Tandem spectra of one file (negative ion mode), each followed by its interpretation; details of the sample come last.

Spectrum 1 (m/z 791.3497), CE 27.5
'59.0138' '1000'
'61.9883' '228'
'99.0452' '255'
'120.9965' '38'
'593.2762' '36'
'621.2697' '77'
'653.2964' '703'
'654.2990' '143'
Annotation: Ion formula probably C40H55O16-.
Fragment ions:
  m/z 59.0138 C2H3O2-
  m/z 99.0452 C5H7O2-
  m/z 653.2964 C36H45O11-

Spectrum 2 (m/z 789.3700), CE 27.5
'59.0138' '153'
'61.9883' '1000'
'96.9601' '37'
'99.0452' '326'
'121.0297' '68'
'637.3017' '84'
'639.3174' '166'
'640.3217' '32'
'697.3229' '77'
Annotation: Ion formula probably C41H57O15-. Much of the strong signal is not assigned to this ion.

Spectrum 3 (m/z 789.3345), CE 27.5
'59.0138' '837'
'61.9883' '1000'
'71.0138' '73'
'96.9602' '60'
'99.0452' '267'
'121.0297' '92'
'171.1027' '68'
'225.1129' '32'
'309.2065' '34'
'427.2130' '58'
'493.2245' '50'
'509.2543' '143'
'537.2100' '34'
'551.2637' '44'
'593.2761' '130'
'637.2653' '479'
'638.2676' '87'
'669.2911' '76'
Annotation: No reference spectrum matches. No formula scored well. Low-mass fragments fit 171.1027 C9H15O3-, 99.0452 C5H7O2-, 71.0138 C3H3O2-, 59.0138 C2H3O2-.

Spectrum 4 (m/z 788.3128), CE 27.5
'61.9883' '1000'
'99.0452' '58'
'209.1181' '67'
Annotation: Ion formula probably C39H50NO16-.
Fragment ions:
  m/z 99.0452 C5H7O2-
  m/z 209.1181 C12H17O3-

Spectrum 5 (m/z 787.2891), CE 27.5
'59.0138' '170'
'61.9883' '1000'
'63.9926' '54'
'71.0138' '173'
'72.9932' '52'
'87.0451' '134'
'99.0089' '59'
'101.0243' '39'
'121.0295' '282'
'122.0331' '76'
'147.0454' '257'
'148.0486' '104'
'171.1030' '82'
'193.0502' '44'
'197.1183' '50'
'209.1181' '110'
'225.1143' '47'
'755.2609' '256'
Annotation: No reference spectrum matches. No formula scored well. Low-mass fragments fit 171.1030 C9H15O3-, 121.0295 C7H5O2-, 99.0089 C4H3O3-, 87.0451 C4H7O2-, 72.9932 C2HO3-, 71.0138 C3H3O2-, 59.0138 C2H3O2-.

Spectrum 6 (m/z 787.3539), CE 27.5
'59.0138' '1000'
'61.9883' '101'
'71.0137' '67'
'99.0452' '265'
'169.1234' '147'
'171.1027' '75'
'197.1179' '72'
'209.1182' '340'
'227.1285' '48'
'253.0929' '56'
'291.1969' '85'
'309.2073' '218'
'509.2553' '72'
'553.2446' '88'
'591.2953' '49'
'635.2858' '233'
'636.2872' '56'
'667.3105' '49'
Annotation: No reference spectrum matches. No formula scored well. Low-mass fragments fit 99.0452 C5H7O2-, 71.0137 C3H3O2-, 59.0138 C2H3O2-.

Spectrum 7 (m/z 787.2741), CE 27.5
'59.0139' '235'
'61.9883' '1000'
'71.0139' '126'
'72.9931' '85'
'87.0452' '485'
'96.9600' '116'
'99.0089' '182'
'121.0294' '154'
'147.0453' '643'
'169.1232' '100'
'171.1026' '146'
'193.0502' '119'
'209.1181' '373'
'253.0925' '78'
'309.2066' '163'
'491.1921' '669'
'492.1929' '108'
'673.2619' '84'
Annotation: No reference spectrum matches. No formula scored well. Low-mass fragments fit 121.0294 C7H5O2-, 99.0089 C4H3O3-, 87.0452 C4H7O2-, 72.9931 C2HO3-, 71.0139 C3H3O2-, 59.0139 C2H3O2-.

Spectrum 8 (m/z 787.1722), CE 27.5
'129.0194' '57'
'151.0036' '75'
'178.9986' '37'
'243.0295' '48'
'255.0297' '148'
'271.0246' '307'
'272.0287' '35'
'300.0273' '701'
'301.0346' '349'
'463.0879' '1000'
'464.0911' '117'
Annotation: Likely formula C36H36O20 ([M-H]-, ion C36H35O20-).

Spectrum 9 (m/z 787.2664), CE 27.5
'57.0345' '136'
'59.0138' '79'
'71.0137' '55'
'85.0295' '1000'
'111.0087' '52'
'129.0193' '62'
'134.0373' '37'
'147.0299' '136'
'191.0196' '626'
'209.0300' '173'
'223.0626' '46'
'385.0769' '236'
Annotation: Ion formula probably C35H47O20-.
Fragment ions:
  m/z 57.0345 C3H5O-
  m/z 59.0138 C2H3O2-
  m/z 71.0137 C3H3O2-
  m/z 85.0295 C4H5O2-
  m/z 111.0087 C5H3O3-
  m/z 129.0193 C5H5O4-
  m/z 147.0299 C5H7O5-
  m/z 191.0196 C6H7O7-
  m/z 209.0300 C6H9O8-
  m/z 223.0626 C11H11O5-

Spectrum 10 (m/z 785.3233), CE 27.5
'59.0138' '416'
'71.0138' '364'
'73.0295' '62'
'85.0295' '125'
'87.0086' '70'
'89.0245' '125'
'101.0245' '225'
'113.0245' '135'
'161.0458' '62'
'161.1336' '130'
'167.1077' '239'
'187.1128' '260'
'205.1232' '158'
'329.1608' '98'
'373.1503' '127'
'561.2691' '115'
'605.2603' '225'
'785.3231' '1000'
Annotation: Likely formula C37H54O18 ([M-H]-, ion C37H53O18-).
Fragment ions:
  m/z 59.0138 C2H3O2-
  m/z 71.0138 C3H3O2-
  m/z 73.0295 C3H5O2-
  m/z 85.0295 C4H5O2-
  m/z 87.0086 C3H3O3-
  m/z 89.0245 C3H5O3-
  m/z 101.0245 C4H5O3-
  m/z 113.0245 C5H5O3-
  m/z 161.0458 C6H9O5-
  m/z 161.1336 C12H17-
  m/z 167.1077 C10H15O2-
  m/z 187.1128 C13H15O-
  m/z 205.1232 C13H17O2-
  m/z 329.1608 C16H25O7-
  m/z 373.1503 C17H25O9-
  m/z 605.2603 C31H41O12-
  m/z 785.3231 precursor

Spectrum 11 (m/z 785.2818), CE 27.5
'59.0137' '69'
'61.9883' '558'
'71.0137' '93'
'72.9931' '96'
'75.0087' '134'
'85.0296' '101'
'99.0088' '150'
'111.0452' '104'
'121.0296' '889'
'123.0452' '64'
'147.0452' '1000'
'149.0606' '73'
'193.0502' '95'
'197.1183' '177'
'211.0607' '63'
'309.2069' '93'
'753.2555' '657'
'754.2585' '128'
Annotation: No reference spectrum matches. No formula scored well. Low-mass fragments fit 123.0452 C7H7O2-, 111.0452 C6H7O2-, 99.0088 C4H3O3-, 85.0296 C4H5O2-, 75.0087 C2H3O3-, 72.9931 C2HO3-, 71.0137 C3H3O2-, 59.0137 C2H3O2-.

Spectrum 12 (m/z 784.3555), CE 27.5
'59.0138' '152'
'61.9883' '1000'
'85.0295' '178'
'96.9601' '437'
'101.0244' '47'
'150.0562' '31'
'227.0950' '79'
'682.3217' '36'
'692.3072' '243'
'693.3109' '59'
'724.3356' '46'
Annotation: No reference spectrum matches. No formula scored well. Low-mass fragments fit 85.0295 C4H5O2-, 59.0138 C2H3O2-.

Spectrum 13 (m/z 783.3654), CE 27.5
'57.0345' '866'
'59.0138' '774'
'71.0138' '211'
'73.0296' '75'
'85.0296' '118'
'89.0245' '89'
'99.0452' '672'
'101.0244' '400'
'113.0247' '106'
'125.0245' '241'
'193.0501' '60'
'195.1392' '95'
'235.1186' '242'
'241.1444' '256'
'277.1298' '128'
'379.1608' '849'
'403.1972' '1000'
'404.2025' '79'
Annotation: Ion formula probably C35H59O19-.
Fragment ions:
  m/z 57.0345 C3H5O-
  m/z 59.0138 C2H3O2-
  m/z 71.0138 C3H3O2-
  m/z 73.0296 C3H5O2-
  m/z 85.0296 C4H5O2-
  m/z 89.0245 C3H5O3-
  m/z 99.0452 C5H7O2-
  m/z 101.0244 C4H5O3-
  m/z 113.0247 C5H5O3-
  m/z 125.0245 C6H5O3-
  m/z 195.1392 C12H19O2-
  m/z 235.1186 C10H19O6-
  m/z 241.1444 C13H21O4-
  m/z 277.1298 C12H21O7-
  m/z 379.1608 C16H27O10-
  m/z 403.1972 C19H31O9-

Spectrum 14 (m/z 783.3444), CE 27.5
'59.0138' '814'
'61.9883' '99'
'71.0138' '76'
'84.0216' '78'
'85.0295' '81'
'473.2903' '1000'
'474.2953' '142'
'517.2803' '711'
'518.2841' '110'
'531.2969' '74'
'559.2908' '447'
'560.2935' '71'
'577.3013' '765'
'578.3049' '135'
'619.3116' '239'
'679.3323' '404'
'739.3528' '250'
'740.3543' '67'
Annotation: Ion formula probably C38H55O17-.

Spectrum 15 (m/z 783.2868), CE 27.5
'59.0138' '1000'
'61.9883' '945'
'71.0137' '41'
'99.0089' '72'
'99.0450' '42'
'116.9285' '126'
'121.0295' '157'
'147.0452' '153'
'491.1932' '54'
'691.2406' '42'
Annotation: Ion formula probably C40H47O16-.
Fragment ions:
  m/z 59.0138 C2H3O2-
  m/z 71.0137 C3H3O2-
  m/z 99.0089 C4H3O3-
  m/z 99.0450 C5H7O2-
  m/z 121.0295 C7H5O2-
  m/z 147.0452 C9H7O2-
  m/z 491.1932 C25H31O10-
  m/z 691.2406 C37H39O13- (C3H8O3 lost)

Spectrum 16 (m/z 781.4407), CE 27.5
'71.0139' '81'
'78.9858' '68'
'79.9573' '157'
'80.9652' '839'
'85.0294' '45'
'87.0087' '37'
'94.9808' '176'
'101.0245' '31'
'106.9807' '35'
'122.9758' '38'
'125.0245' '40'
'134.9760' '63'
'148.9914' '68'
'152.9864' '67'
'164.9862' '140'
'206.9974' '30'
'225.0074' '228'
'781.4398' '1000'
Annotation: Tentatively the lipid SQDG 29:1;O2 (C38H70O14S, [M-H]-).
Fragment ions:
  m/z 71.0139 C3H3O2-
  m/z 78.9858 CH3O2S-
  m/z 80.9652 HO3S-
  m/z 85.0294 C4H5O2-
  m/z 87.0087 C3H3O3-
  m/z 94.9808 CH3O3S-
  m/z 106.9807 C2H3O3S-
  m/z 122.9758 C2H3O4S-
  m/z 125.0245 C6H5O3-
  m/z 134.9760 C3H3O4S-
  m/z 148.9914 C4H5O4S-
  m/z 152.9864 C3H5O5S-
  m/z 164.9862 C4H5O5S-
  m/z 225.0074 C6H9O7S-
  m/z 781.4398 precursor

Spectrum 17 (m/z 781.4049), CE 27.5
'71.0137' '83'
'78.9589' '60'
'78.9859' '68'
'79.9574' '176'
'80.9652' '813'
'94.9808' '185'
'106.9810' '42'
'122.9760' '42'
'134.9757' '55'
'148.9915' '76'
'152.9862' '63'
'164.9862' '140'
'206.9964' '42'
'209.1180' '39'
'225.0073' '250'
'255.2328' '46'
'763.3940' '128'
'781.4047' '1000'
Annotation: Likely formula C37H66O15S ([M-H]-, ion C37H65O15S-).
Fragment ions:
  m/z 71.0137 C3H3O2-
  m/z 78.9859 CH3O2S-
  m/z 80.9652 HO3S-
  m/z 94.9808 CH3O3S-
  m/z 106.9810 C2H3O3S-
  m/z 122.9760 C2H3O4S-
  m/z 134.9757 C3H3O4S-
  m/z 148.9915 C4H5O4S-
  m/z 152.9862 C3H5O5S-
  m/z 164.9862 C4H5O5S-
  m/z 209.1180 C12H17O3-
  m/z 225.0073 C6H9O7S-
  m/z 255.2328 C16H31O2-
  m/z 763.3940 C37H63O14S- (H2O lost)
  m/z 781.4047 precursor

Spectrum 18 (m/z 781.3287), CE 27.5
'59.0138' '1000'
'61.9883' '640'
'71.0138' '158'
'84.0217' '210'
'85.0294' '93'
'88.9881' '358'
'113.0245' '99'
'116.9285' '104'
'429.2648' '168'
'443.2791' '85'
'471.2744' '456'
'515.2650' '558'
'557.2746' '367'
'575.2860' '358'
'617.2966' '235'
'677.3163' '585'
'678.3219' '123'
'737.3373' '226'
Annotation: Ion formula probably C38H53O17-.
Fragment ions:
  m/z 59.0138 C2H3O2-
  m/z 71.0138 C3H3O2-
  m/z 85.0294 C4H5O2-
  m/z 88.9881 C2HO4-
  m/z 113.0245 C5H5O3-
  m/z 429.2648 C26H37O5-
  m/z 515.2650 C29H39O8-
  m/z 575.2860 C31H43O10-
  m/z 617.2966 C33H45O11-

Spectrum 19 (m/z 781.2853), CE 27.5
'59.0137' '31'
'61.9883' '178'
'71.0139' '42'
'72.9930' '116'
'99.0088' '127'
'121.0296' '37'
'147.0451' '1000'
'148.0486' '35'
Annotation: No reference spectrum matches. No formula scored well. Low-mass fragments fit 99.0088 C4H3O3-, 72.9930 C2HO3-.

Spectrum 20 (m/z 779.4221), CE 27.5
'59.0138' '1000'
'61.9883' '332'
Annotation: Ion formula probably C41H63O14-.
Fragment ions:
  m/z 59.0138 C2H3O2-

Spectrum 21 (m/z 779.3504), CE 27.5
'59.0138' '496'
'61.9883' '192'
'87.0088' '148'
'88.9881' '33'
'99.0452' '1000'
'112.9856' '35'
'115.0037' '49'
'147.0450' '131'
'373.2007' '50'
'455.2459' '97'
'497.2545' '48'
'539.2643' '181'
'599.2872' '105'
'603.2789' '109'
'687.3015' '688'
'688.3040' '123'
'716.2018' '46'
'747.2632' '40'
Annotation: Ion formula probably C39H55O16-.
Fragment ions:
  m/z 59.0138 C2H3O2-
  m/z 87.0088 C3H3O3-
  m/z 99.0452 C5H7O2-
  m/z 115.0037 C4H3O4-
  m/z 147.0450 C9H7O2-
  m/z 455.2459 C27H35O6-
  m/z 497.2545 C29H37O7-
  m/z 599.2872 C33H43O10-

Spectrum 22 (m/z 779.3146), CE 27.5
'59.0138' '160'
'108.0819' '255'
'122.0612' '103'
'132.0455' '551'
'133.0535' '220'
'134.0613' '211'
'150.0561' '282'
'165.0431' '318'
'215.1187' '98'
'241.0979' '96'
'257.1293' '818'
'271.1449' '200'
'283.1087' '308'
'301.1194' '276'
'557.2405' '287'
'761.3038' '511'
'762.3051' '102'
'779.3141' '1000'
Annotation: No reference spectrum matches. No formula scored well. Low-mass fragments fit 150.0561 C8H8NO2-, 122.0612 C7H8NO-, 108.0819 C7H10N-, 59.0138 C2H3O2-.

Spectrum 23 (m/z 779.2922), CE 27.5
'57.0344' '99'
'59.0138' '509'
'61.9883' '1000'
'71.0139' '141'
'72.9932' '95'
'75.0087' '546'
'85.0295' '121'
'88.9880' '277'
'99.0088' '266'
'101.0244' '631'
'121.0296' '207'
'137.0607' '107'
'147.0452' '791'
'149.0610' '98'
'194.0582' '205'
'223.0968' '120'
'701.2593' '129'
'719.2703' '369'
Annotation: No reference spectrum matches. No formula scored well. Low-mass fragments fit 101.0244 C4H5O3-, 99.0088 C4H3O3-, 85.0295 C4H5O2-, 75.0087 C2H3O3-, 72.9932 C2HO3-, 71.0139 C3H3O2-, 59.0138 C2H3O2-, 57.0344 C3H5O-.

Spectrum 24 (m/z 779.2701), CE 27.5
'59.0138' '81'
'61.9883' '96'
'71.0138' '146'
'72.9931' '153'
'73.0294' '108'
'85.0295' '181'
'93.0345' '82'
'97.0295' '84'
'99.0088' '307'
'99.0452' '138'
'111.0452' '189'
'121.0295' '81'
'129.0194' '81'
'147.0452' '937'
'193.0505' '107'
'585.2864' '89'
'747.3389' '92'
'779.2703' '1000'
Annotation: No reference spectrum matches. No formula scored well. Low-mass fragments fit 111.0452 C6H7O2-, 99.0452 C5H7O2-, 99.0088 C4H3O3-, 97.0295 C5H5O2-, 93.0345 C6H5O-, 85.0295 C4H5O2-, 73.0294 C3H5O2-, 72.9931 C2HO3-, 71.0138 C3H3O2-, 59.0138 C2H3O2-.

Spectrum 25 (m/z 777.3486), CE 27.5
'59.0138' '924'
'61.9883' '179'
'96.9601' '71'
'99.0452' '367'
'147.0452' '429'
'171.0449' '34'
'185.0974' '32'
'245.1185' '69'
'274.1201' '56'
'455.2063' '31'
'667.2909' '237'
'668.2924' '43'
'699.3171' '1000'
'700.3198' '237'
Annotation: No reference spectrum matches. No formula scored well. Low-mass fragments fit 99.0452 C5H7O2-, 59.0138 C2H3O2-.

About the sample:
Species named by the depositors: Melia azedarach
MS platform: Q Exactive
Dataset: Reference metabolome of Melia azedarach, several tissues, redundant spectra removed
